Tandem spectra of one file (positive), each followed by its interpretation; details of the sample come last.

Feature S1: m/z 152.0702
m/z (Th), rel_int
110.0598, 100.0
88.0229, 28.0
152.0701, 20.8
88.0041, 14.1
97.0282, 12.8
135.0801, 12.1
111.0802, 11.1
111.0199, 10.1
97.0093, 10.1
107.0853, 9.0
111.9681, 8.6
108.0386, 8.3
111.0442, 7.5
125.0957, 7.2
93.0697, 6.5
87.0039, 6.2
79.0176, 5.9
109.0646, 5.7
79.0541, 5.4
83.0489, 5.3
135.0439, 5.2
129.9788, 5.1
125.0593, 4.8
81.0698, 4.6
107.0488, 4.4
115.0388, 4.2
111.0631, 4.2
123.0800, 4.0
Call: C8H10NO2+; most likely C8H9NO2 as [M+H]+. No structure assigned. Elutes at 3.0 min.
Annotated peaks: 79.0176 = C5H3O+ loss of C3H7NO; 79.0541 = C6H7+ loss of C2H3NO2; 81.0698 = C6H9+ loss of C2HNO2; 83.0489 = C5H7O+ loss of C3H3NO; 93.0697 = C7H9+ loss of CHNO2; 97.0282 = C5H5O2+ loss of C3H5N; 107.0488 = C7H7O+ loss of CH3NO; 109.0646 = C7H9O+ loss of HNCO; 110.0598 = C6H8NO+ loss of C2H2O; 111.0442 = C6H7O2+ loss of C2H3N; 125.0593 = C7H9O2+ loss of HCN; 135.0439 = C8H7O2+ loss of NH3; 152.0701 = precursor
Possible structures for C8H9NO2 [M+H]+ (probability): Acetaminophen, CC(=O)Nc1ccc(O)cc1 20%; 3-Acetamidophenol, CC(=O)Nc1cccc(O)c1 8%; 1H-azepin-2-yl acetate, CC(=O)OC1=CC=CC=CN1 5%; other 67%

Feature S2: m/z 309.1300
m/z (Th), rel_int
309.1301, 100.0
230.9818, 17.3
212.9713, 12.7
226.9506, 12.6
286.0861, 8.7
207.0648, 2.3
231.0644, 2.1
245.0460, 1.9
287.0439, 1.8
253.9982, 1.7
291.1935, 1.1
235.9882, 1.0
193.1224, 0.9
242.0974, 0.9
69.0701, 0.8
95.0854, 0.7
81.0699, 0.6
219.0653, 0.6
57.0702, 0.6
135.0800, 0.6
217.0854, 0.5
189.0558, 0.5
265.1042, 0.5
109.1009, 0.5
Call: Ion formula probably C14H22NaO6+. This ion alone may not settle the call. Elutes at 3.0 min.

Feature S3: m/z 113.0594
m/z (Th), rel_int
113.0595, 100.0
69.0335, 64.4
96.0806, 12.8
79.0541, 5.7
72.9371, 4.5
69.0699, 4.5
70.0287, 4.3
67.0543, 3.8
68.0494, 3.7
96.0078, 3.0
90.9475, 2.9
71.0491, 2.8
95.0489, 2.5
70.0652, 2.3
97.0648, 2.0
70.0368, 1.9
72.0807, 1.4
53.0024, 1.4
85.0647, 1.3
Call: Tentatively (Hydroxyethyl)methacrylate, C=C(C)C(=O)OCCO (C6H10O3, [M+H-H2O]+). Elutes at 2.9 min.
Annotated peaks: 67.0543 = C5H7+ loss of CH2O2; 69.0335 = C4H5O+ loss of C2H4O; 69.0699 = C5H9+ loss of CO2; 71.0491 = C4H7O+ loss of C2H2O; 113.0595 = precursor
Possible structures for C6H10O3 [M+H-H2O]+ (probability): (Hydroxyethyl)methacrylate, C=C(C)C(=O)OCCO 66%; other 34%

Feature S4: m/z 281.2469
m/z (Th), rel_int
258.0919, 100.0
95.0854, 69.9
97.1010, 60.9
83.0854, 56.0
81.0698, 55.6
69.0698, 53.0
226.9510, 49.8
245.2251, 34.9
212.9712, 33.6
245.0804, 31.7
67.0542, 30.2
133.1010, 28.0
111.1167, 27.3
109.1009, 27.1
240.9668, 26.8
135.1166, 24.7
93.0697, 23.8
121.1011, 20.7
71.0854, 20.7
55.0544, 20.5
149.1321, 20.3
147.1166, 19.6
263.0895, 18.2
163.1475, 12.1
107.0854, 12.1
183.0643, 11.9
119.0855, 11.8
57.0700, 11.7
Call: Ion formula C18H33O2+; adduct and structure open. Elutes at 2.9 min.
Annotated peaks: 55.0544 = C4H7+; 57.0700 = C4H9+; 67.0542 = C5H7+; 69.0698 = C5H9+; 71.0854 = C5H11+; 81.0698 = C6H9+; 83.0854 = C6H11+; 93.0697 = C7H9+; 95.0854 = C7H11+; 97.1010 = C7H13+; 107.0854 = C8H11+; 109.1009 = C8H13+; 111.1167 = C8H15+; 119.0855 = C9H11+; 121.1011 = C9H13+; 133.1010 = C10H13+; 135.1166 = C10H15+; 147.1166 = C11H15+; 149.1321 = C11H17+; 163.1475 = C12H19+; 245.2251 = C18H29+ loss of 2 H2O

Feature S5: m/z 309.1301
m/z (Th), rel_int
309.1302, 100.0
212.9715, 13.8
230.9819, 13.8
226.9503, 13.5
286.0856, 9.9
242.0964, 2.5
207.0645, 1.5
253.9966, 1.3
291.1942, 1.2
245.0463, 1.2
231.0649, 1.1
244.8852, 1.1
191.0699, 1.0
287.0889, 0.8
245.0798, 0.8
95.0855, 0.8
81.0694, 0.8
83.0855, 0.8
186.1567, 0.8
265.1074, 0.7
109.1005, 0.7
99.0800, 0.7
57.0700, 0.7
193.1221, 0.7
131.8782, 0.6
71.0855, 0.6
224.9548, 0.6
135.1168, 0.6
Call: Ion formula probably C14H22NaO6+. This ion alone may not settle the call. Elutes at 2.8 min.

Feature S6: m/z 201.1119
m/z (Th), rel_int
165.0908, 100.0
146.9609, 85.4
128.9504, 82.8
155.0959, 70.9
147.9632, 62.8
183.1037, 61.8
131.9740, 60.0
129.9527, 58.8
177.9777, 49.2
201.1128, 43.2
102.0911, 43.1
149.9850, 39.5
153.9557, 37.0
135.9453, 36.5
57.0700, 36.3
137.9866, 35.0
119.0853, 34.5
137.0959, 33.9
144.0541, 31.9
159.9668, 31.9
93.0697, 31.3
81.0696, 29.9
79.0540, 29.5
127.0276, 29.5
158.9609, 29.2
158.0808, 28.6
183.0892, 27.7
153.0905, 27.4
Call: C10H17O4+; most likely C10H16O4 as [M+H]+. No structure assigned. Elutes at 3.0 min.

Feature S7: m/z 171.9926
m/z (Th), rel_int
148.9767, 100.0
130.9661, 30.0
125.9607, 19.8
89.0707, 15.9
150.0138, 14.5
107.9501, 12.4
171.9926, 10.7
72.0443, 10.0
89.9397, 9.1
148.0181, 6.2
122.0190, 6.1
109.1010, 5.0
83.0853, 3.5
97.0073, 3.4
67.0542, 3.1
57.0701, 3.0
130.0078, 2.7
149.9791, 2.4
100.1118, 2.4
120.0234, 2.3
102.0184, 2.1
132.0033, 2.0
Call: Likely inorganic or metal-containing ion. Elutes at 3.0 min.

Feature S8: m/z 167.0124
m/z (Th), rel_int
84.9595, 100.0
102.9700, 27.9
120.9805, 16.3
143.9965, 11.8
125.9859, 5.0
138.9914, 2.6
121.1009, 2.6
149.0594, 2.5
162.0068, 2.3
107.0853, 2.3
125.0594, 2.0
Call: Likely inorganic or metal-containing ion. Elutes at 3.0 min.

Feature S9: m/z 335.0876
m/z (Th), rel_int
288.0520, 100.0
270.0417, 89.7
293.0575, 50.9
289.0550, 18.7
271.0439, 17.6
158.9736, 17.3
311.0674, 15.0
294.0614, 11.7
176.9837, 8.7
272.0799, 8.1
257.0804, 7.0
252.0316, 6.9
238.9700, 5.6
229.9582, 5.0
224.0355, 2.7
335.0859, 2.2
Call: Reads as calcium adduct ion (CaC11H21NO8+). Elutes at 3.0 min.

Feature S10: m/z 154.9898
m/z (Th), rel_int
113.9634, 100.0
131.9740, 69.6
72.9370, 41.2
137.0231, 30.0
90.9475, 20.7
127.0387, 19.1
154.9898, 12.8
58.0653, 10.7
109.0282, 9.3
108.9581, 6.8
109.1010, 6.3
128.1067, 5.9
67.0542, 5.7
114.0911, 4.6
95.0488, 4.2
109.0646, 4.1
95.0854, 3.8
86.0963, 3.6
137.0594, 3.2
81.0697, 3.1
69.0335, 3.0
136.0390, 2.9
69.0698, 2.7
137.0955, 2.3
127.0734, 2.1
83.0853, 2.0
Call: Reads as iron adduct ion (FeC4H7N2O+). Elutes at 3.0 min.

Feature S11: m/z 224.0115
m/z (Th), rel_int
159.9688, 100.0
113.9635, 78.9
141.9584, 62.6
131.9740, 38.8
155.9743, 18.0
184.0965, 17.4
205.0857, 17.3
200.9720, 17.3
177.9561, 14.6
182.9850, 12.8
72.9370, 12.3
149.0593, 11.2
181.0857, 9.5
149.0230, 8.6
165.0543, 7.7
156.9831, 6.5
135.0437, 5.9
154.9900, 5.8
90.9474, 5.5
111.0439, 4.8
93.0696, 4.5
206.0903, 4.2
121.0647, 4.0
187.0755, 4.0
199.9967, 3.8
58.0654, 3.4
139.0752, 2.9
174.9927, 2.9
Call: Reads as iron adduct ion (FeC7H10N3O2+). Elutes at 2.9 min.

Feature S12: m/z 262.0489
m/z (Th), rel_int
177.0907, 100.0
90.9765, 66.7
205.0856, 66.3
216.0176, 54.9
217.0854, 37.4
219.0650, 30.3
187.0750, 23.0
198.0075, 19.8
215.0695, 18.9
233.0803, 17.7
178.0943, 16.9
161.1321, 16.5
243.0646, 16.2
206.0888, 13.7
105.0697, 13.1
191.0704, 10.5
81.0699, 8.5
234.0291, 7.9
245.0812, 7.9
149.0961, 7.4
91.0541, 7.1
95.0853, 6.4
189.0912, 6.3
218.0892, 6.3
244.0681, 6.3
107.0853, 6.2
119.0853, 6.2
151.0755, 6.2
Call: Reads as calcium adduct ion (CaC7H15N4O2Cl+). Elutes at 2.8 min.

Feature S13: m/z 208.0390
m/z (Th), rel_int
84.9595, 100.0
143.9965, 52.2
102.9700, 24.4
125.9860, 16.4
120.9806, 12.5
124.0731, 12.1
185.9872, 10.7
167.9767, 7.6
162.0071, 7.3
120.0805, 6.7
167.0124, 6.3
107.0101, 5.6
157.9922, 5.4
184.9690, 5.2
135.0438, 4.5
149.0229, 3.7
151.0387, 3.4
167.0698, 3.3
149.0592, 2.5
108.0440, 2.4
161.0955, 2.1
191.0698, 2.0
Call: Reads as calcium adduct ion (CaC7H10N3O2+). Elutes at 2.8 min.

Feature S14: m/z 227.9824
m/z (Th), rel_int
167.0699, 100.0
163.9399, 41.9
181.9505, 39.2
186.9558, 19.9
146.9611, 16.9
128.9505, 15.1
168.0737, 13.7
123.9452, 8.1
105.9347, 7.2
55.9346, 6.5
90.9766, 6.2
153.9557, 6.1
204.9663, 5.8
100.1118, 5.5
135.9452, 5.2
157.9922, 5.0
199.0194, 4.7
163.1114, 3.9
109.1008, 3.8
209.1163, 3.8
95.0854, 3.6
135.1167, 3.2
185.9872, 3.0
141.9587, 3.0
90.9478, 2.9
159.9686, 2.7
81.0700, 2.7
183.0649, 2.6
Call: Reads as iron adduct ion (FeC6H8N2O4+). Elutes at 2.9 min.

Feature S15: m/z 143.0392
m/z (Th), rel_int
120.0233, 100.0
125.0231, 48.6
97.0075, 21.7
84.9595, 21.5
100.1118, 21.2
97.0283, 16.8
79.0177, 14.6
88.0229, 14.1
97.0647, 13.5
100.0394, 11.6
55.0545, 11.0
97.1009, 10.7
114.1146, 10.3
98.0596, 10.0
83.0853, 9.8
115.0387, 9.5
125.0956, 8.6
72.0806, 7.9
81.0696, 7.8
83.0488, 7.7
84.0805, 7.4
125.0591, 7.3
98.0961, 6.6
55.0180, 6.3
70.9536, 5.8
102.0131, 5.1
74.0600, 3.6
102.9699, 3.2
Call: Low-mass fragments fit 98.0596 C5H8NO+, 97.0647 C6H9O+, 83.0488 C5H7O+, 81.0696 C6H9+, 55.0545 C4H7+. Elutes at 2.9 min.

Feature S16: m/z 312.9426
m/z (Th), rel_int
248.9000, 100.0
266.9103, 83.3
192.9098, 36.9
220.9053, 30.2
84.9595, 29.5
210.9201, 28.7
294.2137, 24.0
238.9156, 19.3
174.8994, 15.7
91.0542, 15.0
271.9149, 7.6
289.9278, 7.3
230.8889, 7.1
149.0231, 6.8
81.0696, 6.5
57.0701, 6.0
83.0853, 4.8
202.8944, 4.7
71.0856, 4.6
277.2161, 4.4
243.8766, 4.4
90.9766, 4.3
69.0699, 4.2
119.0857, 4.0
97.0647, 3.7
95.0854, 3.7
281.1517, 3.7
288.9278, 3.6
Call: Likely inorganic or metal-containing ion. Elutes at 3.0 min.

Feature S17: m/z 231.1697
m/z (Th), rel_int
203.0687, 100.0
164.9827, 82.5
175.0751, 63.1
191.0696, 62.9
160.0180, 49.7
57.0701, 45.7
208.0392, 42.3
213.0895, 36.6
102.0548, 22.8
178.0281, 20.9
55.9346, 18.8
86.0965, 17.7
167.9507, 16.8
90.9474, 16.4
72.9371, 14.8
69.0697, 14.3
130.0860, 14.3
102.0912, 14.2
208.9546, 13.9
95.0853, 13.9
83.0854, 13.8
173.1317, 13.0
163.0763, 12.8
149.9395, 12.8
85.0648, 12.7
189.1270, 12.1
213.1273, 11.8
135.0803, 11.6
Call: Ion formula probably C11H23N2O3+. This scan alone may not settle the call. Elutes at 3.0 min.

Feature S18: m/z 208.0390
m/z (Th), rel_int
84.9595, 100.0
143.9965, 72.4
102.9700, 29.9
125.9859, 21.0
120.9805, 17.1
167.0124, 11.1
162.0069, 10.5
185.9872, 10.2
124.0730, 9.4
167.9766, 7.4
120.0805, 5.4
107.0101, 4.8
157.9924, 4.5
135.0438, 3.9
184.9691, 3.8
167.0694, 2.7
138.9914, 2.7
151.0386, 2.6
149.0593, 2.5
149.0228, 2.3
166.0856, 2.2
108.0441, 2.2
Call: Reads as calcium adduct ion (CaC7H10N3O2+). Elutes at 3.0 min.

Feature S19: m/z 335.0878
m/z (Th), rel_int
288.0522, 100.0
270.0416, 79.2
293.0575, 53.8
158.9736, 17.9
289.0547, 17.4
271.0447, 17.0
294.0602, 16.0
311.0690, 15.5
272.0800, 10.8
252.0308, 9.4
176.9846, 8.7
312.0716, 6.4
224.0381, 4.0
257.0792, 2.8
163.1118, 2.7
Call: Reads as calcium adduct ion (CaC11H21NO8+). Elutes at 2.8 min.

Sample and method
MS platform: Q Exactive
Preparation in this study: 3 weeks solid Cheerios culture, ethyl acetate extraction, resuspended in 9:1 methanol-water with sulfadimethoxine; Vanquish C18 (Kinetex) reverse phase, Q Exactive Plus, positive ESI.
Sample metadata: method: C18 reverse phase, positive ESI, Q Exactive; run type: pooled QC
Dataset: Chemical and Genetic Fungal Diversity
